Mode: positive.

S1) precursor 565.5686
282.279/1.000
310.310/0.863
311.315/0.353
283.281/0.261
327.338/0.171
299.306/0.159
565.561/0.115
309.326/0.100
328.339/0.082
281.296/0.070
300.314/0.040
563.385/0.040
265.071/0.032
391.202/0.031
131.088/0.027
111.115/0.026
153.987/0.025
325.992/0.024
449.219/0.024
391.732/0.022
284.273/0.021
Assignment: Tentatively N-[2-(hexadecanoylamino)ethyl]octadecanamide, CCCCCCCCCCCCCCCCCC(=O)NCCNC(=O)CCCCCCCCCCCCCCC or a related isomer (C36H72N2O2, [M+H]+). This scan alone may not settle the call. It comes off at 9.7 min.
Possible structures for C36H72N2O2 [M+H]+ (probability): N-[2-(hexadecanoylamino)ethyl]octadecanamide, CCCCCCCCCCCCCCCCCC(=O)NCCNC(=O)CCCCCCCCCCCCCCC, p=0.66; not listed, p=0.34
Fragment ions: 281.296 = C18H37N2+; 282.279 = C18H36NO+; 299.306 = C18H39N2O+; 309.326 = C20H41N2+; 310.310 = C20H40NO+; 565.561 = C36H73N2O2+ (precursor)

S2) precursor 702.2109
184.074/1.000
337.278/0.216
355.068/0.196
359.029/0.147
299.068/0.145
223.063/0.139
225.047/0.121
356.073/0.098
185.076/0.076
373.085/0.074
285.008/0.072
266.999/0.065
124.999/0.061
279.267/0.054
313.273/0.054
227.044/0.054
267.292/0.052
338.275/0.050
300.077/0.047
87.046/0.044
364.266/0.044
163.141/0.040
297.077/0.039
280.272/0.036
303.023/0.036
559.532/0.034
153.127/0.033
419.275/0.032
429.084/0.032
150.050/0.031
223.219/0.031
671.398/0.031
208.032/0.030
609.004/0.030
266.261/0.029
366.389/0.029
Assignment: Likely siloxane background ion. It comes off at 9.7 min.

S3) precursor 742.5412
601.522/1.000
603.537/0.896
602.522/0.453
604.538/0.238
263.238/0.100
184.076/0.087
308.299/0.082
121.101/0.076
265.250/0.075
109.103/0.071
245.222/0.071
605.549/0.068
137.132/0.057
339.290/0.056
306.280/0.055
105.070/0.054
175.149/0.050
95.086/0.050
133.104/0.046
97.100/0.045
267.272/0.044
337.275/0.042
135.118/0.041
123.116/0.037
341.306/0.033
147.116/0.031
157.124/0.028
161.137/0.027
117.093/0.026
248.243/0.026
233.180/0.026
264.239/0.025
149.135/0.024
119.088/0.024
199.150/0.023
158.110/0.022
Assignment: Ion formula C41H77NO8P+; adduct and structure open. This scan alone may not settle the call. It comes off at 9.8 min.

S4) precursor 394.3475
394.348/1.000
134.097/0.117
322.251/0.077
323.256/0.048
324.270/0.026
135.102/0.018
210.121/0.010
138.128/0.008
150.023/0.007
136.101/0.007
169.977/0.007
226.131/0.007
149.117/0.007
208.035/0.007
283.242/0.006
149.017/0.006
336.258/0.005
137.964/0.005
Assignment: [M+H]+ of C28H43N; best candidate, uncertain: DODPA, CC(C)(C)CC(C)(C)c1ccc(Nc2ccc(C(C)(C)CC(C)(C)C)cc2)cc1. This scan alone may not settle the call. It comes off at 9.9 min.
Possible structures for C28H43N [M+H]+ (probability): DODPA, CC(C)(C)CC(C)(C)c1ccc(Nc2ccc(C(C)(C)CC(C)(C)C)cc2)cc1, p=0.65; CCC(C)CC(C)(C)c1ccc(Nc2ccc(C(C)(C)CC(C)(C)C)cc2)cc1, p=0.04; not listed, p=0.31
Fragment ions: 134.097 = C9H12N+; 138.128 = C9H16N+; 283.242 = C21H31+; 322.251 = C23H32N+; 324.270 = C23H34N+; 394.348 = C28H44N+ (precursor)

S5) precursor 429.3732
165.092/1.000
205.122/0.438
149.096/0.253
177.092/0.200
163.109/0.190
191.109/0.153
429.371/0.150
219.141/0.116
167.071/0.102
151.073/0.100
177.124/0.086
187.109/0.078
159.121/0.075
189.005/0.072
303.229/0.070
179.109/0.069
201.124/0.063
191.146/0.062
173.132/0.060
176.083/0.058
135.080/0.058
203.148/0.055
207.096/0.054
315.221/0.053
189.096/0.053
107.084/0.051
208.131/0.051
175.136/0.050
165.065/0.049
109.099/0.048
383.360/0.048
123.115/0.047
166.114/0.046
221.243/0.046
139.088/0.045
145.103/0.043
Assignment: Ion formula C29H49O2+; adduct and structure open. This scan alone may not settle the call. It comes off at 10.1 min.

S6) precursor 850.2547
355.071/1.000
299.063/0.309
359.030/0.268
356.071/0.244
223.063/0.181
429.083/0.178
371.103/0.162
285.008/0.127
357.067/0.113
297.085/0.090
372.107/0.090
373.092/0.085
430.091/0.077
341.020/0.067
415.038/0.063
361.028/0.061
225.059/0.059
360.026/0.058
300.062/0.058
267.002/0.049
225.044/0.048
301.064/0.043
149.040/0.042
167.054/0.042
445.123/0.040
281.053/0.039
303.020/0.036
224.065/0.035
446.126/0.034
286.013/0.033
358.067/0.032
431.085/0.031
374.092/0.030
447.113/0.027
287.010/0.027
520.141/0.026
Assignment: Likely siloxane background ion. It comes off at 10.4 min.

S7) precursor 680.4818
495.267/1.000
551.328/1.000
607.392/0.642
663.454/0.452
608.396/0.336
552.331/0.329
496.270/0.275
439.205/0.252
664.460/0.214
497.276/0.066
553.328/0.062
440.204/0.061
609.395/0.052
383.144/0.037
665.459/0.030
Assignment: [M+NH4]+ of C42H63O4P, probably Tris(2,4-di-tert-butylphenyl)phosphate, CC(C)(C)c1ccc(OP(=O)(Oc2ccc(C(C)(C)C)cc2C(C)(C)C)Oc2ccc(C(C)(C)C)cc2C(C)(C)C)c(C(C)(C)C)c1. It comes off at 11.1 min.
Possible structures for C42H63O4P [M+NH4]+ (probability): Tris(2,4-di-tert-butylphenyl)phosphate, CC(C)(C)c1ccc(OP(=O)(Oc2ccc(C(C)(C)C)cc2C(C)(C)C)Oc2ccc(C(C)(C)C)cc2C(C)(C)C)c(C(C)(C)C)c1, p=0.80; not listed, p=0.20
Fragment ions: 495.267 = C30H40O4P+; 551.328 = C34H48O4P+; 607.392 = C38H56O4P+; 608.396 = C38H57O4P+•; 663.454 = C42H64O4P+

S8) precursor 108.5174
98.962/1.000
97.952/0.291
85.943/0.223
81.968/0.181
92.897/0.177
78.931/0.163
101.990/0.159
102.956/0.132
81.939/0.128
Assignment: Likely inorganic or metal-containing ion. It comes off at 12.2 min.

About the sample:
Sample origin: Homo sapiens
Mass spectrometer: maXis
Material: breast milk
Extract: methanol-water (4:1)
Clinical group: healthy
Method: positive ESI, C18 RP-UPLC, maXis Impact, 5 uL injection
